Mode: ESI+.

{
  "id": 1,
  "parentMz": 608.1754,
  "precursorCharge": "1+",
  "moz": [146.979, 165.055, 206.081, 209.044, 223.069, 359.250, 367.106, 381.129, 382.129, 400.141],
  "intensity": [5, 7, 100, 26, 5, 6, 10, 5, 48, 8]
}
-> Not annotated. It comes off at 7.5 min.

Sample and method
Acquired on: Q Exactive
Study design: A library of natural product samples arranged in multi-well plates was profiled by LC-MS/MS in positive mode on a Q Exactive for GNPS spectral library building. No treatment comparison is designed.
Preparation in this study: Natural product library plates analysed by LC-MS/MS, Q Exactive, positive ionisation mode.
Method: Q Exactive, positive mode
Material: natural product library plate
Study: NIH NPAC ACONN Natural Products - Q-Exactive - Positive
Keywords: Natural Products
